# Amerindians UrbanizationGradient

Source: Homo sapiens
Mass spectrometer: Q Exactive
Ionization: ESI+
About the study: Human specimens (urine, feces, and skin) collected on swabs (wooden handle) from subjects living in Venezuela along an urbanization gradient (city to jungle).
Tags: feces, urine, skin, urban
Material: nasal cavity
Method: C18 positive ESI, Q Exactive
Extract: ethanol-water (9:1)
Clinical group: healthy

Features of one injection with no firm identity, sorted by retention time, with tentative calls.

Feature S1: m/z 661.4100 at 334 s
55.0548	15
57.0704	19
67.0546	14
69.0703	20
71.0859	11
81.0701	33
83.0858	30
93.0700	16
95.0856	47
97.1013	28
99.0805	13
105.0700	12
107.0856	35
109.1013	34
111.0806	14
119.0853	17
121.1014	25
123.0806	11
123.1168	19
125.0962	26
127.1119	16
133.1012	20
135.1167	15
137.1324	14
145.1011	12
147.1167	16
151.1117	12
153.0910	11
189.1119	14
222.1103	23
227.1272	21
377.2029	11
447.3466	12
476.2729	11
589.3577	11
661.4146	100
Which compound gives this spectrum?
C33H58N4NaO8+; most likely C33H58N4O8 as [M+Na]+. No structure assigned. This ion alone may not settle the call.
Peak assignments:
  55.0548 C4H7+
  57.0704 C4H9+
  67.0546 C5H7+
  69.0703 C5H9+
  71.0859 C5H11+
  81.0701 C6H9+
  83.0858 C6H11+
  93.0700 C7H9+
  95.0856 C7H11+
  97.1013 C7H13+
  99.0805 C6H11O+
  105.0700 C8H9+
  107.0856 C8H11+
  109.1013 C8H13+
  111.0806 C7H11O+
  119.0853 C9H11+
  123.1168 C9H15+
  127.1119 C8H15O+
  135.1167 C10H15+
  137.1324 C10H17+
  145.1011 C11H13+
  147.1167 C11H15+
  151.1117 C10H15O+
  153.0910 C9H13O2+
  222.1103 C10H17NNaO3+
  661.4146 C33H58N4NaO8+ (precursor)

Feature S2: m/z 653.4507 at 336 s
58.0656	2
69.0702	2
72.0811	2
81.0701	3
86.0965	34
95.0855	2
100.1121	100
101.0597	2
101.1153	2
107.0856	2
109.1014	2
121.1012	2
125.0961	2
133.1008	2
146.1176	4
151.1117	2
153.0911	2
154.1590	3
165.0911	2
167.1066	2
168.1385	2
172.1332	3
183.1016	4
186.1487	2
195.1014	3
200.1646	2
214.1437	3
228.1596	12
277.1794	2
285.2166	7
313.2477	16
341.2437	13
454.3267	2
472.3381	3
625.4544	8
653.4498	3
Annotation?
Tentatively Sporidesmolide II, CCC(C)C1N=C(O)C(C(C)C)OC(=O)C(CC(C)C)N(C)C(=O)C(C(C)C)N=C(O)C(C(C)C)OC(=O)C(CC(C)C)N=C1O or a related isomer (C34H60N4O8, [M+H]+). Likely class: Peptidomimetics.
Possible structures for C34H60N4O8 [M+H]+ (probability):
  Sporidesmolide II, CCC(C)C1N=C(O)C(C(C)C)OC(=O)C(CC(C)C)N(C)C(=O)C(C(C)C)N=C(O)C(C(C)C)OC(=O)C(CC(C)C)N=C1O 0.60
  CC(C)CC1NC(=O)C(C(C)C)NC(=O)C(C(C)C)OC(=O)C(CC(C)C)N(C)C(=O)C(C(C)C)NC(=O)C(CC(C)C)OC1=O 0.08
  not listed 0.32
Peak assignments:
  86.0965 C5H12N+
  100.1121 C6H14N+
  146.1176 C7H16NO2+
  183.1016 C10H15O3+
  228.1596 C12H22NO3+
  285.2166 C15H29N2O3+
  313.2477 C17H33N2O3+
  341.2437 C18H33N2O4+
  625.4544 C33H61N4O7+ (CO lost)
  653.4498 C34H61N4O8+ (precursor)

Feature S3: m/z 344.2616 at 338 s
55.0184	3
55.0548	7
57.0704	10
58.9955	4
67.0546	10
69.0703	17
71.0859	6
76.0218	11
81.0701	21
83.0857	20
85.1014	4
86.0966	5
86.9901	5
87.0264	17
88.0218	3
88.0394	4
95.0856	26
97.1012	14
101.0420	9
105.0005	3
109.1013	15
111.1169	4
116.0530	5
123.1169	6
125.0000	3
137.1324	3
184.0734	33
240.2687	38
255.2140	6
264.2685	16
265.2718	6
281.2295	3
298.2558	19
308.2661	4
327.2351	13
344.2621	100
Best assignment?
Precursor loses NH3 to 327.2351, CH2O2 to 298.2558. By mass alone: 137.1324 C10H17+, 123.1169 C9H15+, 111.1169 C8H15+, 109.1013 C8H13+, 97.1012 C7H13+, 95.0856 C7H11+, 88.0394 C3H6NO2+, 86.0966 C5H12N+, 85.1014 C6H13+, 83.0857 C6H11+, 81.0701 C6H9+, 71.0859 C5H11+, 69.0703 C5H9+, 67.0546 C5H7+, 57.0704 C4H9+, 55.0548 C4H7+, 55.0184 C3H3O+.

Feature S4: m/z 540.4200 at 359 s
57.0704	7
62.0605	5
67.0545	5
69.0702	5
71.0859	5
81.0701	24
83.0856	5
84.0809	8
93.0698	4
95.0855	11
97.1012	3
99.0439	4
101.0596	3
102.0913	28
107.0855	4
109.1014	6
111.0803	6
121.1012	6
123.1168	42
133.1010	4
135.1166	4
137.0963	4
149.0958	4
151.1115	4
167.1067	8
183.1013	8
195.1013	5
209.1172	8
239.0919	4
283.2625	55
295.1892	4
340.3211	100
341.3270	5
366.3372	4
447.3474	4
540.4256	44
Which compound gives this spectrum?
By mass alone: 123.1168 C9H15+, 109.1014 C8H13+, 95.0855 C7H11+, 84.0809 C5H10N+, 83.0856 C6H11+, 81.0701 C6H9+, 71.0859 C5H11+, 67.0545 C5H7+, 62.0605 C2H8NO+, 57.0704 C4H9+.

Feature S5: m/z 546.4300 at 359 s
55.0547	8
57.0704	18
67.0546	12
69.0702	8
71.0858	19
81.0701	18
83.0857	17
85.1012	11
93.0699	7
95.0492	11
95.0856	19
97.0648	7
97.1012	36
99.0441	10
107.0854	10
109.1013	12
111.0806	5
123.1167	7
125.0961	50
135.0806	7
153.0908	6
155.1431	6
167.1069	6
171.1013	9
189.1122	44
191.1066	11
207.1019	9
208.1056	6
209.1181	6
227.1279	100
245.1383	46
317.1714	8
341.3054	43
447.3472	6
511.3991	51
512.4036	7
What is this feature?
By mass alone: 123.1167 C9H15+, 109.1013 C8H13+, 107.0854 C8H11+, 97.1012 C7H13+, 95.0856 C7H11+, 93.0699 C7H9+, 85.1012 C6H13+, 83.0857 C6H11+, 81.0701 C6H9+, 71.0858 C5H11+, 69.0702 C5H9+, 67.0546 C5H7+, 57.0704 C4H9+, 55.0547 C4H7+.

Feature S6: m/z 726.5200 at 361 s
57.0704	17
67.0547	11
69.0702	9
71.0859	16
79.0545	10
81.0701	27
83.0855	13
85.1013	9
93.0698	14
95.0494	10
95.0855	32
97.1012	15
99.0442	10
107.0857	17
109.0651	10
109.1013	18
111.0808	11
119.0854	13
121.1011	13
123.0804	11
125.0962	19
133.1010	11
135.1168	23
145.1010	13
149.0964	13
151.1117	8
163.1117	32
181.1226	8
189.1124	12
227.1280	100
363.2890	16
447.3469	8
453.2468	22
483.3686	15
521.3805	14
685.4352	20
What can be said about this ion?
C40H72NO10+; most likely C40H68O10 as [M+NH4]+. No structure assigned.
Peak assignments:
  57.0704 C4H9+
  67.0547 C5H7+
  69.0702 C5H9+
  71.0859 C5H11+
  79.0545 C6H7+
  81.0701 C6H9+
  83.0855 C6H11+
  85.1013 C6H13+
  93.0698 C7H9+
  95.0494 C6H7O+
  95.0855 C7H11+
  97.1012 C7H13+
  99.0442 C5H7O2+
  107.0857 C8H11+
  109.0651 C7H9O+
  109.1013 C8H13+
  111.0808 C7H11O+
  119.0854 C9H11+
  135.1168 C10H15+
  145.1010 C11H13+
  149.0964 C10H13O+
  151.1117 C10H15O+
  163.1117 C11H15O+
  181.1226 C11H17O2+
  189.1124 C9H17O4+
  227.1280 C12H19O4+
  363.2890 C23H39O3+
  447.3469 C28H47O4+
  453.2468 C24H37O8+
  483.3686 C28H51O6+
  521.3805 C31H53O6+

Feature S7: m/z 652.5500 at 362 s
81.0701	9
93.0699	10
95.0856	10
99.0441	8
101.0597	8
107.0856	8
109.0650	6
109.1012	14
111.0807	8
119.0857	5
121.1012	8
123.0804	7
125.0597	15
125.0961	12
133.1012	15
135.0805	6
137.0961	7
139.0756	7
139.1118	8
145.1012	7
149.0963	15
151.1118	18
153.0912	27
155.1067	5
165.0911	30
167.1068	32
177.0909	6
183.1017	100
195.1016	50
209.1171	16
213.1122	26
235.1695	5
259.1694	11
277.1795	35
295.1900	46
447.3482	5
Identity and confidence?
Ion formula probably C39H74NO6+.
Peak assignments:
  81.0701 C6H9+
  93.0699 C7H9+
  95.0856 C7H11+
  99.0441 C5H7O2+
  101.0597 C5H9O2+
  107.0856 C8H11+
  109.0650 C7H9O+
  109.1012 C8H13+
  111.0807 C7H11O+
  119.0857 C9H11+
  125.0597 C7H9O2+
  137.0961 C9H13O+
  139.0756 C8H11O2+
  139.1118 C9H15O+
  145.1012 C11H13+
  149.0963 C10H13O+
  151.1118 C10H15O+
  153.0912 C9H13O2+
  155.1067 C9H15O2+
  165.0911 C10H13O2+
  167.1068 C10H15O2+
  177.0909 C11H13O2+
  183.1017 C10H15O3+
  195.1016 C11H15O3+
  209.1171 C12H17O3+
  213.1122 C11H17O4+
  235.1695 C15H23O2+
  259.1694 C17H23O2+
  277.1795 C17H25O3+
  295.1900 C17H27O4+

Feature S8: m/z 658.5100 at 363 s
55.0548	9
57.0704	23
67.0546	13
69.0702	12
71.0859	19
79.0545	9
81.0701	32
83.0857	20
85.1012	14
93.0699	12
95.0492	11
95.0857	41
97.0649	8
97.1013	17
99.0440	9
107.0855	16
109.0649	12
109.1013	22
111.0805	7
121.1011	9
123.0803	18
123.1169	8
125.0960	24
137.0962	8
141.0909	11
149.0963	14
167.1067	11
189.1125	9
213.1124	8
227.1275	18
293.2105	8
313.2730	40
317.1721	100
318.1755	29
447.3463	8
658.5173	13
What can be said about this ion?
By mass alone: 123.1169 C9H15+, 109.1013 C8H13+, 107.0855 C8H11+, 97.1013 C7H13+, 95.0857 C7H11+, 93.0699 C7H9+, 85.1012 C6H13+, 83.0857 C6H11+, 81.0701 C6H9+, 79.0545 C6H7+, 71.0859 C5H11+, 69.0702 C5H9+, 67.0546 C5H7+, 57.0704 C4H9+, 55.0548 C4H7+.

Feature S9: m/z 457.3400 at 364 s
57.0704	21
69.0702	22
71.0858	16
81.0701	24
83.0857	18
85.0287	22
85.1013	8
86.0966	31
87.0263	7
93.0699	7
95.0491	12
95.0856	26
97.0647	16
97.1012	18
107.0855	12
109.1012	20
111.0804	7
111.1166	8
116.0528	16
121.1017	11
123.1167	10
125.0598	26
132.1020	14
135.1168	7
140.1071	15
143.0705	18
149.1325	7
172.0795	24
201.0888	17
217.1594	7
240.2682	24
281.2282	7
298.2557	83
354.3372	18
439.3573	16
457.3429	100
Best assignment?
By mass alone: 149.1325 C11H17+, 135.1168 C10H15+, 123.1167 C9H15+, 111.1166 C8H15+, 109.1012 C8H13+, 107.0855 C8H11+, 97.1012 C7H13+, 95.0856 C7H11+, 93.0699 C7H9+, 86.0966 C5H12N+, 85.1013 C6H13+, 85.0287 C4H5O2+, 83.0857 C6H11+, 81.0701 C6H9+, 71.0858 C5H11+, 69.0702 C5H9+, 57.0704 C4H9+. Often a marker: 86.0966 (leucine or isoleucine immonium); isomers are possible.

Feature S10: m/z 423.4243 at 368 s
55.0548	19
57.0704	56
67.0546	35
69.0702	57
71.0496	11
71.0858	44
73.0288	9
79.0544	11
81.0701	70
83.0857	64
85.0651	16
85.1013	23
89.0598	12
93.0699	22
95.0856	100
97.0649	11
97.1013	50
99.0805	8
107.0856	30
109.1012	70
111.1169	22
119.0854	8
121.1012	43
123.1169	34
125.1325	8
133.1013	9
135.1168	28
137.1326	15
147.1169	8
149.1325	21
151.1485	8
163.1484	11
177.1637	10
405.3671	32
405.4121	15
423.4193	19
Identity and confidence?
Precursor loses H2O to 405.4121. By mass alone: 163.1484 C12H19+, 151.1485 C11H19+, 149.1325 C11H17+, 147.1169 C11H15+, 137.1326 C10H17+, 135.1168 C10H15+, 125.1325 C9H17+, 123.1169 C9H15+, 119.0854 C9H11+, 111.1169 C8H15+, 109.1012 C8H13+, 107.0856 C8H11+, 97.1013 C7H13+, 95.0856 C7H11+, 93.0699 C7H9+, 89.0598 C4H9O2+, 85.1013 C6H13+, 83.0857 C6H11+, 81.0701 C6H9+, 79.0544 C6H7+, 73.0288 C3H5O2+, 71.0858 C5H11+, 69.0702 C5H9+, 67.0546 C5H7+, 57.0704 C4H9+, 55.0548 C4H7+.

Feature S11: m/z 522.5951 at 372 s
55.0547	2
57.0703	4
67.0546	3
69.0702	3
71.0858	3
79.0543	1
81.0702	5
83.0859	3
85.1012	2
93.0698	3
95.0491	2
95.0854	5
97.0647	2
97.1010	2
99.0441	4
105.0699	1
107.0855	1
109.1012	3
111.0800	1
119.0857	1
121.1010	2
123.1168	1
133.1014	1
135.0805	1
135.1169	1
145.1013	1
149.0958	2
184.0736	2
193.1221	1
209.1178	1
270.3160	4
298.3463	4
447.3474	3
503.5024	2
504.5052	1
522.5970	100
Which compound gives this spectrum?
By mass alone: 145.1013 C11H13+, 135.1169 C10H15+, 123.1168 C9H15+, 119.0857 C9H11+, 109.1012 C8H13+, 107.0855 C8H11+, 105.0699 C8H9+, 97.1010 C7H13+, 95.0854 C7H11+, 93.0698 C7H9+, 85.1012 C6H13+, 83.0859 C6H11+, 81.0702 C6H9+, 79.0543 C6H7+, 71.0858 C5H11+, 69.0702 C5H9+, 67.0546 C5H7+, 57.0703 C4H9+, 55.0547 C4H7+. Tentative formulas, best first: C36H76N+ (score 0.36, explains 77%).

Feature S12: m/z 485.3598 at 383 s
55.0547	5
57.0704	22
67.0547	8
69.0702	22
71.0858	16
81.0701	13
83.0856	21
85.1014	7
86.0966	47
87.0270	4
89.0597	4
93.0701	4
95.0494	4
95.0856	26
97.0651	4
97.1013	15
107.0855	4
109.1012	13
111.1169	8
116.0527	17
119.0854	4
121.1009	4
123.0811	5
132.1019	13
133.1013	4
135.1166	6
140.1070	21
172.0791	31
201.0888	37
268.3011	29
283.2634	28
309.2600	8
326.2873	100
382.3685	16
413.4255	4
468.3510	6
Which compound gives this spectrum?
By mass alone: 135.1166 C10H15+, 111.1169 C8H15+, 109.1012 C8H13+, 97.1013 C7H13+, 95.0856 C7H11+, 86.0966 C5H12N+, 85.1014 C6H13+, 83.0856 C6H11+, 81.0701 C6H9+, 71.0858 C5H11+, 69.0702 C5H9+, 67.0547 C5H7+, 57.0704 C4H9+. Often a marker: 86.0966 (leucine or isoleucine immonium); isomers are possible.

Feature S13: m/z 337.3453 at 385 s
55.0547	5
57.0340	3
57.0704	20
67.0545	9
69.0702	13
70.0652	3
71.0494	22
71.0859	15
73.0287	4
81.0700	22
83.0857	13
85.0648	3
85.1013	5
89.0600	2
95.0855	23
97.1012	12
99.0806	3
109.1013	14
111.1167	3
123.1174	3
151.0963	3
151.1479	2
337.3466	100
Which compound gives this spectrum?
By mass alone: 151.1479 C11H19+, 123.1174 C9H15+, 111.1167 C8H15+, 109.1013 C8H13+, 97.1012 C7H13+, 95.0855 C7H11+, 89.0600 C4H9O2+, 85.1013 C6H13+, 83.0857 C6H11+, 81.0700 C6H9+, 73.0287 C3H5O2+, 71.0859 C5H11+, 70.0652 C4H8N+, 69.0702 C5H9+, 67.0545 C5H7+, 57.0704 C4H9+, 57.0340 C3H5O+, 55.0547 C4H7+.

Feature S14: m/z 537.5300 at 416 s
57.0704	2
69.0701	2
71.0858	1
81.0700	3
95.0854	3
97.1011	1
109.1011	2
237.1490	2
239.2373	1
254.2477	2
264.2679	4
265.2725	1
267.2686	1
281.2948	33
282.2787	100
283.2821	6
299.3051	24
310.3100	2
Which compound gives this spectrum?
[M+H]+ of C34H68N2O2; probably N-[2-(hexadecanoylamino)ethyl]hexadecanamide, CCCCCCCCCCCCCCCC(=O)NCCNC(=O)CCCCCCCCCCCCCCC or a near isomer.
Possible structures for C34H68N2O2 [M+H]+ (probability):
  N-[2-(hexadecanoylamino)ethyl]hexadecanamide, CCCCCCCCCCCCCCCC(=O)NCCNC(=O)CCCCCCCCCCCCCCC 0.73
  not listed 0.27
Peak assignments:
  264.2679 C18H34N+
  281.2948 C18H37N2+
  282.2787 C18H36NO+
  299.3051 C18H39N2O+

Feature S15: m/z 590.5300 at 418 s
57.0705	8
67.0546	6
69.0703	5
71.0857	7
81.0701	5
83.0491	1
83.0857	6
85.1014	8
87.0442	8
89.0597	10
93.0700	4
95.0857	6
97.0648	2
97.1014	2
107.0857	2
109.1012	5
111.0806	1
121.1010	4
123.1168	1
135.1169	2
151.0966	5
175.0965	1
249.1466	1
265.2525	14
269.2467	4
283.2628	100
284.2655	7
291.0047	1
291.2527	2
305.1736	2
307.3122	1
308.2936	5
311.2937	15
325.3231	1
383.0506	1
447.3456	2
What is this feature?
By mass alone: 109.1012 C8H13+, 95.0857 C7H11+, 89.0597 C4H9O2+, 87.0442 C4H7O2+, 85.1014 C6H13+, 83.0857 C6H11+, 71.0857 C5H11+, 69.0703 C5H9+, 67.0546 C5H7+, 57.0705 C4H9+.

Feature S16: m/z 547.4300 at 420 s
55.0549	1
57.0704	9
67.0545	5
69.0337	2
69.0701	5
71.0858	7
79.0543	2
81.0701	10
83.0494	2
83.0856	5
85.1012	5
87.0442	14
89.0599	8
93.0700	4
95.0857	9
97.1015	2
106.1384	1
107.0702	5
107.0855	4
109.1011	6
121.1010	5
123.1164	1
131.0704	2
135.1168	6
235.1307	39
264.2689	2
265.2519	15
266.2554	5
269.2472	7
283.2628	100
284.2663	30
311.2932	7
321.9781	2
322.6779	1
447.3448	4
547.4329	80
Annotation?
By mass alone: 135.1168 C10H15+, 109.1011 C8H13+, 95.0857 C7H11+, 89.0599 C4H9O2+, 87.0442 C4H7O2+, 81.0701 C6H9+, 71.0858 C5H11+, 57.0704 C4H9+.
